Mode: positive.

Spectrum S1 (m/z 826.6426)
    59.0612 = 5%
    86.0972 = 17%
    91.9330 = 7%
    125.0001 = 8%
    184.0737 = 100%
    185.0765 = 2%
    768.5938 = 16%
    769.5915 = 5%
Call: By mass alone: 86.0972 C5H12N+, 59.0612 C2H7N2+. Formula: undetermined. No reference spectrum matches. Retention time: 12.8 min.

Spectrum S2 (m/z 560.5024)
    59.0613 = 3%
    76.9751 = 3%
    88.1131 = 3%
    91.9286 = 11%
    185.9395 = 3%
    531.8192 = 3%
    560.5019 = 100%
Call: Composition C34H67NNaO3+; not identified further. This ion alone may not settle the call. Retention time: 13.0 min.

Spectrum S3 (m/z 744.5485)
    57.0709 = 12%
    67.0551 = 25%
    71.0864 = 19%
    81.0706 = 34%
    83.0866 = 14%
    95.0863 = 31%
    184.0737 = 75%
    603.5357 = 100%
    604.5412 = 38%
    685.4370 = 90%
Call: By mass alone: 95.0863 C7H11+, 83.0866 C6H11+, 81.0706 C6H9+, 71.0864 C5H11+, 67.0551 C5H7+, 57.0709 C4H9+. Formula: undetermined. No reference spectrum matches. Retention time: 13.1 min.

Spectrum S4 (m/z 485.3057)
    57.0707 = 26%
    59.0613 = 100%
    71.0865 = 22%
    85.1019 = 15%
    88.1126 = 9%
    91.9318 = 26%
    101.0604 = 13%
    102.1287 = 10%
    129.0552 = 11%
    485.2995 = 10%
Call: By mass alone: 102.1287 C6H16N+, 88.1126 C5H14N+, 85.1019 C6H13+, 71.0865 C5H11+, 59.0613 C2H7N2+, 57.0707 C4H9+. Formula candidates: C25H45N2O5S+ (78% of fragment height). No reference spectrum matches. Retention time: 13.4 min.

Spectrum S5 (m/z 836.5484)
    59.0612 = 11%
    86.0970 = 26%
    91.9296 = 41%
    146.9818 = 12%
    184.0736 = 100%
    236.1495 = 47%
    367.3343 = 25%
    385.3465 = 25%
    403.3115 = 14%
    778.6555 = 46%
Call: Tentatively the lipid PC 38:7;O2 (C46H78NO10P, [M+H]+). Retention time: 13.7 min.
Annotated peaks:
m/z 385.3465 C27H45O+
m/z 236.1495 C10H22NO5+
m/z 184.0736 C5H15NO4P+
m/z 146.9818 C3HNO6+•
m/z 86.0970 C5H12N+

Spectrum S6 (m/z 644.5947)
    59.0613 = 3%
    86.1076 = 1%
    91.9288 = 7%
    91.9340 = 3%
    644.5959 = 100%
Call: Ion formula probably C40H79NNaO3+. This ion alone may not settle the call. Retention time: 14.5 min.

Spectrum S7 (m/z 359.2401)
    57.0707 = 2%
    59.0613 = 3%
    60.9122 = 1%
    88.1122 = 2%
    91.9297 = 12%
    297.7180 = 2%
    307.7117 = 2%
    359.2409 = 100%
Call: Composition C17H36NaO6+; not identified further. This ion alone may not settle the call. Retention time: 14.6 min.

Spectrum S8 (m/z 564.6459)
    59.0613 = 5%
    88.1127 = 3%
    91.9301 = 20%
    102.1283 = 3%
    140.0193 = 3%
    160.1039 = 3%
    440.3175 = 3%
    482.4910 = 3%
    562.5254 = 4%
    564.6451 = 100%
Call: By mass alone: 102.1283 C6H16N+, 88.1127 C5H14N+, 59.0613 C2H7N2+. Formula: undetermined. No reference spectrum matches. Retention time: 14.7 min.

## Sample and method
Organism: Homo sapiens
Acquired on: Q-Exactive
Preparation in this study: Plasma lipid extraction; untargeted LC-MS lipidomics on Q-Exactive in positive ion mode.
Method: positive mode LC-MS, Q-Exactive
Material: plasma
Clinical group: normal control
Project: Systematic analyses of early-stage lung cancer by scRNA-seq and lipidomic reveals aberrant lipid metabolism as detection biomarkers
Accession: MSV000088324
